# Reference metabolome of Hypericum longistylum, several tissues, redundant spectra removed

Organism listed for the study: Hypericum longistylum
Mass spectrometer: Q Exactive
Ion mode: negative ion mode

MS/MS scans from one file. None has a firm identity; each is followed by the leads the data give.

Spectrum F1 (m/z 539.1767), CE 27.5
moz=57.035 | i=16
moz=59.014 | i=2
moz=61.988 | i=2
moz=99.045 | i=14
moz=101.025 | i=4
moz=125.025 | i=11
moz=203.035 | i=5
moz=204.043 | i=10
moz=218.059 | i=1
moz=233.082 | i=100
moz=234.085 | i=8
Likely CCC(C)c1cc(=O)c2c(O)cc(OC3OC(COC(=O)CC(C)(O)CC(=O)O)C(O)C(O)C3O)cc2o1 or a close isomer (C25H32O13, [M-H]-). Class: Saccharolipids.
Peaks:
m/z 233.082 C13H13O4-
m/z 203.035 C11H7O4-
m/z 125.025 C6H5O3-
m/z 101.025 C4H5O3-
m/z 99.045 C5H7O2-
m/z 57.035 C3H5O-
Structure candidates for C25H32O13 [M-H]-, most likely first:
CCC(C)c1cc(=O)c2c(O)cc(OC3OC(COC(=O)CC(C)(O)CC(=O)O)C(O)C(O)C3O)cc2o1, p=0.72
other, p=0.28

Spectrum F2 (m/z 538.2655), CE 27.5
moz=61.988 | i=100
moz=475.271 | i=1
Tentative composition C27H40NO10-.

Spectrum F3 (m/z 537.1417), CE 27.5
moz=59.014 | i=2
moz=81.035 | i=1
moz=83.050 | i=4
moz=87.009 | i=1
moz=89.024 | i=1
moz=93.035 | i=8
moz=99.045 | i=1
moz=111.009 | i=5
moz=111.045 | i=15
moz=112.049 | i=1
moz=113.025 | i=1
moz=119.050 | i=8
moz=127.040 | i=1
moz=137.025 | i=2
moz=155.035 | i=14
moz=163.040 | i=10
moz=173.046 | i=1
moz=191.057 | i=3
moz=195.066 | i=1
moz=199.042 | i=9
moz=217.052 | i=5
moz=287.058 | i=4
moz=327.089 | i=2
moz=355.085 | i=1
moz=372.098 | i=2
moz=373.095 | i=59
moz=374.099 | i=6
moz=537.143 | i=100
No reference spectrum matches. No formula scored well. By mass alone: 155.035 C7H7O4-, 111.045 C6H7O2-, 111.009 C5H3O3-, 93.035 C6H5O-, 83.050 C5H7O-.

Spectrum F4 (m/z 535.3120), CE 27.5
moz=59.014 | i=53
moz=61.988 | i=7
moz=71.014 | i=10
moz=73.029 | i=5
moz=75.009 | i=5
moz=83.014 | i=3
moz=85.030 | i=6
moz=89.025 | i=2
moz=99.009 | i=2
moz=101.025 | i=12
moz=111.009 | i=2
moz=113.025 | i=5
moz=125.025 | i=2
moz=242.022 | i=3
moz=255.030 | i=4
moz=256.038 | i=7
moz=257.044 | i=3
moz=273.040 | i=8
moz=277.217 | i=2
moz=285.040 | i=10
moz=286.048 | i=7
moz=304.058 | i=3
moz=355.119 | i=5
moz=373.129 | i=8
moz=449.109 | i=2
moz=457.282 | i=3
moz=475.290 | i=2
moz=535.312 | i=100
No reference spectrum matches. No formula scored well. By mass alone: 113.025 C5H5O3-, 101.025 C4H5O3-, 85.030 C4H5O2-, 83.014 C4H3O2-, 75.009 C2H3O3-, 73.029 C3H5O2-, 71.014 C3H3O2-, 59.014 C2H3O2-.

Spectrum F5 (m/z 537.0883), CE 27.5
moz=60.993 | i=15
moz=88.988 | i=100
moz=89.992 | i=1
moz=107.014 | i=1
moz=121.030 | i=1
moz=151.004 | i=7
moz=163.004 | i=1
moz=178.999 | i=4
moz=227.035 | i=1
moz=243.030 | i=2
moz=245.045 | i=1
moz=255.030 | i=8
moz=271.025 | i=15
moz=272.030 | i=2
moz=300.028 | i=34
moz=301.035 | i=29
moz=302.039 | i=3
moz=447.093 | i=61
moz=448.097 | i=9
Tentative composition C23H21O15-. Class: Flavonoids.
Peaks:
m/z 447.093 C21H19O11- loss of C2H2O4
m/z 301.035 C15H9O7-
m/z 300.028 C15H8O7-•
m/z 88.988 C2HO4-
m/z 60.993 CHO3-

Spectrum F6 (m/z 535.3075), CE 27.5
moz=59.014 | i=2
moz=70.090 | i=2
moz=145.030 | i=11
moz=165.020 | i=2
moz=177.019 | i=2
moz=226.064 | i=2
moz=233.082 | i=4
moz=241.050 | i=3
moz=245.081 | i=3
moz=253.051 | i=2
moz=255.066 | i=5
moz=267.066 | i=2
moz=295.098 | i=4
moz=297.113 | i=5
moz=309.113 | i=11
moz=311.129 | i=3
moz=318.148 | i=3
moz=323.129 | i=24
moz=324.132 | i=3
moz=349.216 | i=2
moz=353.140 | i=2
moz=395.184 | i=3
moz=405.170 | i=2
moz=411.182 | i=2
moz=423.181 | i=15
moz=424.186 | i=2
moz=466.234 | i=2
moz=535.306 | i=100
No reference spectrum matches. Candidate ion formulas, none certain: C33H43O6-, score 0.29. By mass alone: 59.014 C2H3O2-.

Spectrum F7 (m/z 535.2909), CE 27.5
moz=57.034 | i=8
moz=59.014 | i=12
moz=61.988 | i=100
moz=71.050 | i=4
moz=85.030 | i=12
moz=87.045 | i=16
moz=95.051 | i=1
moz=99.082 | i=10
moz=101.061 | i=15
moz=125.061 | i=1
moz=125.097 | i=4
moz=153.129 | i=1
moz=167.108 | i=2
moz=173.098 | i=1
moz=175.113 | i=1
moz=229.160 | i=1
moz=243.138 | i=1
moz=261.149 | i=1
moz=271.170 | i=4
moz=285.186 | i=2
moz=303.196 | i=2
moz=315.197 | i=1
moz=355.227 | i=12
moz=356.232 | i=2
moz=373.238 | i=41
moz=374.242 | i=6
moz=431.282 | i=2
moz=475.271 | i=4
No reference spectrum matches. No formula scored well. Neutral losses: C6H10O5 to 373.238, C6H12O6 to 355.227. By mass alone: 101.061 C5H9O2-, 99.082 C6H11O-, 87.045 C4H7O2-, 85.030 C4H5O2-, 59.014 C2H3O2-, 57.034 C3H5O-.

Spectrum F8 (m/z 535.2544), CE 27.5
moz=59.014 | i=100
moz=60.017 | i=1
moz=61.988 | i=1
Tentative composition C28H39O10-.
Peaks:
m/z 59.014 C2H3O2-
